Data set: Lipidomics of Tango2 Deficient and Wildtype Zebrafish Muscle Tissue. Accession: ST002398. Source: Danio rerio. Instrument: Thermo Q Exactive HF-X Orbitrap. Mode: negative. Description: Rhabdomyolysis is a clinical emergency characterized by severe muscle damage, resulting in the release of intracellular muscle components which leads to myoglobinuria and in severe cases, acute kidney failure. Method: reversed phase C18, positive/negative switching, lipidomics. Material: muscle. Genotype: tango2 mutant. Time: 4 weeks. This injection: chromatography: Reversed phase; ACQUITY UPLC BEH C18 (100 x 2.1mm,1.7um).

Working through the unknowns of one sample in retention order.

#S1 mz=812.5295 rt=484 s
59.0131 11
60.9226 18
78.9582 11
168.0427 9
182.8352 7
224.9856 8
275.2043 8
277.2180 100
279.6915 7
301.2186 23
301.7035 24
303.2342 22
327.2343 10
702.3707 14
Tentative composition C47H75NO8P-. Another ion of the same compound would help confirm this.
Peaks: 59.0131: C2H3O2-; 275.2043: C18H27O2-; 277.2180: C18H29O2-; 301.2186: C20H29O2-; 303.2342: C20H31O2-; 327.2343: C22H31O2-

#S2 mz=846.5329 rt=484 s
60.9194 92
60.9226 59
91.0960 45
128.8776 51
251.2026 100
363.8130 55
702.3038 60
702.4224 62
Tentative composition C47H77NO10P-. A better scan would help confirm this. Some main peaks are unassigned, so the spectrum may be mixed.

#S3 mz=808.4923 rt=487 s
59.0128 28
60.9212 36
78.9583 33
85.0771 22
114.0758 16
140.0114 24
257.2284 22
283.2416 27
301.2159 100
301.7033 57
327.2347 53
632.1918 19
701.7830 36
The ion is C47H71NO8P-. A better scan would help confirm this.

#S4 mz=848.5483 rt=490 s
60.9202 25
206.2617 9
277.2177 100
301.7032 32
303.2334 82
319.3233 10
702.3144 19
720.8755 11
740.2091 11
Likely the lipid PC 38:7 (C46H78NO8P, [M+HCOO]-).
Peaks: 277.2177: C18H29O2-; 303.2334: C20H31O2-

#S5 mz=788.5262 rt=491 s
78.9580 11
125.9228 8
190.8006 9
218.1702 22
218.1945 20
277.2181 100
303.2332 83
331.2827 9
Tentative composition C45H75NO8P-. Another ion of the same compound would help confirm this.
Peaks: 277.2181: C18H29O2-; 303.2332: C20H31O2-

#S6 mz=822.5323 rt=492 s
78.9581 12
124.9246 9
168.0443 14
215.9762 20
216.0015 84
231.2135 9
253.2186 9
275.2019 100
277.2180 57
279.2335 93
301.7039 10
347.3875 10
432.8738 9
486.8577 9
Likely formula C44H76NO8P ([M+HCOO]-, ion C45H77NO10P-). Likely class: Glycerophospholipids.
Peaks: 168.0443: C4H11NO4P-; 231.2135: C17H27-; 253.2186: C16H29O2-; 275.2019: C18H27O2-; 277.2180: C18H29O2-; 279.2335: C18H31O2-

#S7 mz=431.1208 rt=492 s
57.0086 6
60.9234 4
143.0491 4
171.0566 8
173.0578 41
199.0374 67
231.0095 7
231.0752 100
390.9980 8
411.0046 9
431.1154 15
Formula candidates: C19H19N4O8- (score 0.35, explains 66%).

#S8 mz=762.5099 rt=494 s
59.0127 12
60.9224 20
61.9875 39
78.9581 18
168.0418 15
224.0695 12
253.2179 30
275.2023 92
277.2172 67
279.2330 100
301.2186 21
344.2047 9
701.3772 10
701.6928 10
Tentative composition C43H73NO8P-. Likely class: Glycerophospholipids. A better scan would help confirm this.
Peaks: 224.0695: C7H15NO5P-; 253.2179: C16H29O2-; 275.2023: C18H27O2-; 277.2172: C18H29O2-; 279.2330: C18H31O2-; 301.2186: C20H29O2-; 344.2047: C24H26NO-

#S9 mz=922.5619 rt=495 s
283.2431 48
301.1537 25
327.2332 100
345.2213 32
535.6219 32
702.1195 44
Likely the lipid PC 44:12 (C52H80NO8P, [M+HCOO]-).
Peaks: 283.2431: C21H31-; 301.1537: C14H23NO6-•; 345.2213: C18H34O4P-

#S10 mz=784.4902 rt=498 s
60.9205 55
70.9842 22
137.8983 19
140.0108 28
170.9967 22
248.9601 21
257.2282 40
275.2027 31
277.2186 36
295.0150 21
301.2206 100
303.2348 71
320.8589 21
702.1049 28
Tentative composition C45H71NO8P-. Some main peaks are unassigned, so the spectrum may be mixed.

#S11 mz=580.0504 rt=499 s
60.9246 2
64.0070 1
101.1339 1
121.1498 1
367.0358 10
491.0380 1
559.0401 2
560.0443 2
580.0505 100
Mass differences fit HF to 560.0443. Low-mass fragments fit 101.1339 C7H17-.

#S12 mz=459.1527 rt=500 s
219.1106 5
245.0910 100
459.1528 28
Formula candidates: C21H23N4O8- (score 0.45, explains 64%).

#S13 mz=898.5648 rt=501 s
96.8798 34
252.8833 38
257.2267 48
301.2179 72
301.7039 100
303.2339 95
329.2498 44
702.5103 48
Tentative composition C51H81NO10P-. Another ion of the same compound would help confirm this.
Peaks: 301.2179: C20H29O2-; 303.2339: C20H31O2-; 329.2498: C22H33O2-

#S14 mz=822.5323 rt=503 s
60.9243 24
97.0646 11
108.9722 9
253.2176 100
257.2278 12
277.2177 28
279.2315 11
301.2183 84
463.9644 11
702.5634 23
Likely formula C44H76NO8P ([M+HCOO]-, ion C45H77NO10P-). Likely class: Glycerophospholipids. A better scan would help confirm this.
Peaks: 253.2176: C16H29O2-; 257.2278: C19H29-; 277.2177: C18H29O2-; 301.2183: C20H29O2-

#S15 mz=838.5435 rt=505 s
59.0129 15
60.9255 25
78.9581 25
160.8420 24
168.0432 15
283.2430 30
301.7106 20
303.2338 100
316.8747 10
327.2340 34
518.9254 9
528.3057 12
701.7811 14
Likely formula C49H78NO8P ([M-H]-, ion C49H77NO8P-). Likely class: Glycerophospholipids.
Candidates for C49H78NO8P [M-H]-, with the chance of each: CCC=CCC=CCC=CCC=CCC=CCC=CCCC(=O)OC(COC(=O)CCCCCCC=CCC=CCC=CCC=CCC)COP(=O)(O)OCCN(C)C: 20%; CCC=CCC=CCC=CCC=CCC=CCC=CCCC(=O)OCC(COP(=O)(O)OCCN(C)C)OC(=O)CCCCCCC=CCC=CCC=CCC=CCC: 18%; other: 62%
Peaks: 168.0432: C4H11NO4P-; 283.2430: C21H31-; 303.2338: C20H31O2-; 327.2340: C22H31O2-; 528.3057: C31H45O5P-•
